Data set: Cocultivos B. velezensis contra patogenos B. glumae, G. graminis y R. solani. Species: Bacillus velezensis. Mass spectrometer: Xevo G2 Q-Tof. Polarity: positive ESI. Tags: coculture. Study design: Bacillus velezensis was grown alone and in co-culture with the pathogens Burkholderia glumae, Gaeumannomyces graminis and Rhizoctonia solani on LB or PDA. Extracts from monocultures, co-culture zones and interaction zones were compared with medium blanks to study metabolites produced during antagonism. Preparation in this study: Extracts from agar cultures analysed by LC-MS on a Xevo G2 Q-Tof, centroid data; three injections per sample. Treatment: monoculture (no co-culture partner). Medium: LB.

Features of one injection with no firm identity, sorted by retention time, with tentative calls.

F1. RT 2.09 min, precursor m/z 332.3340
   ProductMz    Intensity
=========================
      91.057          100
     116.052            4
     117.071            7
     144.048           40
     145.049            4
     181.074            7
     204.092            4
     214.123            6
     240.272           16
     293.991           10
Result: Tentative composition C23H42N+. Much of the strong signal is not assigned to this ion.

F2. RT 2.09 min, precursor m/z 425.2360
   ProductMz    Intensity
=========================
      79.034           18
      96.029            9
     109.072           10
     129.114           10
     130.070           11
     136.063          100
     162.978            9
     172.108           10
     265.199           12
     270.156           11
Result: Tentative composition C26H33O5+. This scan alone may not settle the call. Much of the strong signal is not assigned to this ion.

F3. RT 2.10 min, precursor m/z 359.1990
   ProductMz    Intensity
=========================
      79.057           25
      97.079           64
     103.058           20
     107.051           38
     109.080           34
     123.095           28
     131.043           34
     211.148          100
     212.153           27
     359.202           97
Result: No formula scored well. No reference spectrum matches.

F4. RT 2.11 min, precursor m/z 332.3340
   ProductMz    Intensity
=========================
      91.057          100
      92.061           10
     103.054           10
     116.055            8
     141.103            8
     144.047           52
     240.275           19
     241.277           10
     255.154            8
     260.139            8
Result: Tentative composition C23H42N+. Much of the strong signal is not assigned to this ion.

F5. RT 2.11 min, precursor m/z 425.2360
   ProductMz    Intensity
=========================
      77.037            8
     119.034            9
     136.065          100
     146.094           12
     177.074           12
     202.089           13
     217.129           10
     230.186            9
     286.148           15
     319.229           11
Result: Tentative composition C26H33O5+. This scan alone may not settle the call. Much of the strong signal is not assigned to this ion.

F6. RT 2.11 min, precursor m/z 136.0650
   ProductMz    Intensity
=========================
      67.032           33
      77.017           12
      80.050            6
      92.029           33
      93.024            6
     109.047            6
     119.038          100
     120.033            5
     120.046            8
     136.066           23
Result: Mass differences fit NH3 to 119.038. Fragments with one fitting formula: 80.050 C5H6N+. No formula scored well. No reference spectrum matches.

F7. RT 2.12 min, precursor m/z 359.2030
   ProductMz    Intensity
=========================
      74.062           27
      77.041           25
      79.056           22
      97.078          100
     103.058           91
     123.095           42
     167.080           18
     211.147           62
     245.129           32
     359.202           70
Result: No formula scored well. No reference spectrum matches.

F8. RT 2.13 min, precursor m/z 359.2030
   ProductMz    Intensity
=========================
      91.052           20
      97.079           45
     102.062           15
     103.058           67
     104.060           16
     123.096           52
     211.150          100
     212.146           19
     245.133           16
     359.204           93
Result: No formula scored well. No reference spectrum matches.
